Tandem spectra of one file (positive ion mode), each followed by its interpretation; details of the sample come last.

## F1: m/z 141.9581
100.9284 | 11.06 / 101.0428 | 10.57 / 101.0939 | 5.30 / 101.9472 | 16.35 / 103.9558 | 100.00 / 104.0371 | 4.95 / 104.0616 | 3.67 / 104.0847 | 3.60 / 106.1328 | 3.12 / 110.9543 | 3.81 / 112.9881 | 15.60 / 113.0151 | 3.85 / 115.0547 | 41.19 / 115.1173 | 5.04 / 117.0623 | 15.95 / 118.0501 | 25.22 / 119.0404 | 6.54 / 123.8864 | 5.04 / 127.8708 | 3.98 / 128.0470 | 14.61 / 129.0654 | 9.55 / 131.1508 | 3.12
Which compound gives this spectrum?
Reads as inorganic or metal-containing ion. A better scan would help confirm this. RT = 19.7 min

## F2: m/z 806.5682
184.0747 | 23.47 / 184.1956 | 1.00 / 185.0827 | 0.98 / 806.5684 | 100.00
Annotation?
Likely formula C46H80NO8P ([M+H]+, ion C46H81NO8P+). RT = 19.7 min

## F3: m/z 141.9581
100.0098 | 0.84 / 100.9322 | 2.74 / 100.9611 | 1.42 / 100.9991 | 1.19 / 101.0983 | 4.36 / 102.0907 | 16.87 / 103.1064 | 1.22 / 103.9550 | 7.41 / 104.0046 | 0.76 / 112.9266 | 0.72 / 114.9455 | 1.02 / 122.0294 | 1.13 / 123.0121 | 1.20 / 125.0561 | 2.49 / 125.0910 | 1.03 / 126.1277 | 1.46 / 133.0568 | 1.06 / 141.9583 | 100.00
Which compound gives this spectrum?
Reads as inorganic or metal-containing ion. A better scan would help confirm this. RT = 19.8 min

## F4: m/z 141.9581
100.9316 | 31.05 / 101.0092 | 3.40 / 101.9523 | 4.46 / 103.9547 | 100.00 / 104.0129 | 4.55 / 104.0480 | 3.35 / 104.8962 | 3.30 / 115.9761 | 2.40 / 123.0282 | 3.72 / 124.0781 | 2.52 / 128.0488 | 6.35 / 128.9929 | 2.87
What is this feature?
Reads as inorganic or metal-containing ion. RT = 19.8 min

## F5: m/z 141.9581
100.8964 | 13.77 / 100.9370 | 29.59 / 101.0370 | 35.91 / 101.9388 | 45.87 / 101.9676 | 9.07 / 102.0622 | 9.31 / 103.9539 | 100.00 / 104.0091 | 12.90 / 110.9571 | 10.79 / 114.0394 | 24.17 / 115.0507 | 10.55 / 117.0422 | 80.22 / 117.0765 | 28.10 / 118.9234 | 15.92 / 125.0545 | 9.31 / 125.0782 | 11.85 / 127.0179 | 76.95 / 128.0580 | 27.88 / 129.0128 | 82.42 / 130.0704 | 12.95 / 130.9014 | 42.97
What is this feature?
Reads as inorganic or metal-containing ion. A better scan would help confirm this. RT = 19.8 min

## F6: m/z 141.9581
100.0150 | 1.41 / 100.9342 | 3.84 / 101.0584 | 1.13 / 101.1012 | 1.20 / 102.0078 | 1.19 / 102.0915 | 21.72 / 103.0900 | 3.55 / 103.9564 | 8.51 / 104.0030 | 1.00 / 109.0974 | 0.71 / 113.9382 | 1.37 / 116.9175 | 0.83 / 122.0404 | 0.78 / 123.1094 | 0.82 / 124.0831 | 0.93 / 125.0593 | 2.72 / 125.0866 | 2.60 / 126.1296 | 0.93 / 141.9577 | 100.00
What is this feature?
Reads as inorganic or metal-containing ion. A better scan would help confirm this. RT = 19.9 min

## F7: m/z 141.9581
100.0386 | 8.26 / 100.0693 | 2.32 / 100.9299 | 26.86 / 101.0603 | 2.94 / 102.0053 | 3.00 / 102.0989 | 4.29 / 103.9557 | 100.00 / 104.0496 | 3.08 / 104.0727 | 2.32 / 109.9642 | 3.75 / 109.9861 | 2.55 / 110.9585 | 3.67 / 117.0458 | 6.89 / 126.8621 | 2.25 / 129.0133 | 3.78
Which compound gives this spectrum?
Reads as inorganic or metal-containing ion. RT = 20.0 min

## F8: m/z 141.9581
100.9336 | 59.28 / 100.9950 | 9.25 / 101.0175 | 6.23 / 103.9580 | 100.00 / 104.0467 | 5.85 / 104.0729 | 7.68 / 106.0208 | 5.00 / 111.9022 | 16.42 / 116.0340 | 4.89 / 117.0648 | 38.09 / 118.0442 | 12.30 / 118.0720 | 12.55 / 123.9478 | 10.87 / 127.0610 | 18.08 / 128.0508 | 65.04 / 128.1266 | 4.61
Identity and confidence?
Reads as inorganic or metal-containing ion. A better scan would help confirm this. RT = 20.0 min

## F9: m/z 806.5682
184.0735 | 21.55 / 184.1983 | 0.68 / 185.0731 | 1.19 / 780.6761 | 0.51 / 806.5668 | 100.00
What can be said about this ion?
Tentative composition C46H81NO8P+. RT = 20.0 min

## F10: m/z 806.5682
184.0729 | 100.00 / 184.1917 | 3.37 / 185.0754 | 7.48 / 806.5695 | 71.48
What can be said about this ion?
Probably PC 38:6, C46H80NO8P, as [M+H]+. RT = 20.0 min

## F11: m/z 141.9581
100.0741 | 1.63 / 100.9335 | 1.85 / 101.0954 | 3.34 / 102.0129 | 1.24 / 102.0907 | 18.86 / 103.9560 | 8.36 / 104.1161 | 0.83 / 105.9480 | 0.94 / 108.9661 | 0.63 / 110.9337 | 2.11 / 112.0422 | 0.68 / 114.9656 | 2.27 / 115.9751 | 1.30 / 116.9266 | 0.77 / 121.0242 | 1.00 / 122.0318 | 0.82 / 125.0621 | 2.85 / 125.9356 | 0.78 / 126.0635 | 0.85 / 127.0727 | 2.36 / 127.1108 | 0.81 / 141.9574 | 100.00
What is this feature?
Reads as inorganic or metal-containing ion. A better scan would help confirm this. RT = 20.1 min

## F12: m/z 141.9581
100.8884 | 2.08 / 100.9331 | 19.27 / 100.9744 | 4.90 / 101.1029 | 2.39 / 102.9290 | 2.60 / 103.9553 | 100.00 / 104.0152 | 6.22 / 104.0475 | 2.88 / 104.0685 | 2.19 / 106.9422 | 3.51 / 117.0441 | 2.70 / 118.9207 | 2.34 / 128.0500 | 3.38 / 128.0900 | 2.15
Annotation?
Reads as inorganic or metal-containing ion. RT = 20.1 min

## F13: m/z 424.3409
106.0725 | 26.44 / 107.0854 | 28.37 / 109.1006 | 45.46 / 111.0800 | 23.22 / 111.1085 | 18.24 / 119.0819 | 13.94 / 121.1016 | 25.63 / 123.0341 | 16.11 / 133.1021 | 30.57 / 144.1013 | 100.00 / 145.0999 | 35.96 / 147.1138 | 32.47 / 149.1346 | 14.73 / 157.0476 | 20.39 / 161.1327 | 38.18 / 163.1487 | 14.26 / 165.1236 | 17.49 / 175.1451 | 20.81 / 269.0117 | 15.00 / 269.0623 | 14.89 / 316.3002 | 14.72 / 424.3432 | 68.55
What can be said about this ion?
Main product ions: 161.1327 C12H17+, 144.1013 C7H14NO2+, 109.1006 C8H13+. Tentative composition C25H46NO4+. RT = 20.4 min

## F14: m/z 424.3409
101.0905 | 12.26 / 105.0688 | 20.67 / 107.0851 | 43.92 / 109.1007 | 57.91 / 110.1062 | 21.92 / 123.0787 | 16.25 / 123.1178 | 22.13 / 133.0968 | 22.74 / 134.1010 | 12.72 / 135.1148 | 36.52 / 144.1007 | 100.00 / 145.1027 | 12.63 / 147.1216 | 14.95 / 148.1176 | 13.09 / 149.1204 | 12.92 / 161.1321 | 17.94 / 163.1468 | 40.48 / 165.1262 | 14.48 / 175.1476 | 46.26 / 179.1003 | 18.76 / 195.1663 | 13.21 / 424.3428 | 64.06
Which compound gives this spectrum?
Tentative composition C25H46NO4+. RT = 20.6 min

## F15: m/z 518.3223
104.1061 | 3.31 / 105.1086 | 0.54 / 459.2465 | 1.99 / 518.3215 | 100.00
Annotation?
Precursor loses C3H9N to 459.2465. Fragment formulas: 459.2465 C21H41NaO7P+, 104.1061 C5H14NO+. Probably LPC 16:0, C24H50NO7P, as [M+Na]+. RT = 20.9 min

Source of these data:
Organism: Homo sapiens
Instrument: 6520 Quadrupole Time-of-Flight LC/MS
Preparation in this study: Curcumin incubated with human liver microsomes in vitro; analysed by LC-QTOF MS on an Agilent 6520.
Study design: In vitro metabolism of curcumin by human liver microsomes, analysed by LC-MS to detect curcumin metabolites.
Treatment: curcumin
Setting: in vitro incubation
Material: human liver microsomes
Project: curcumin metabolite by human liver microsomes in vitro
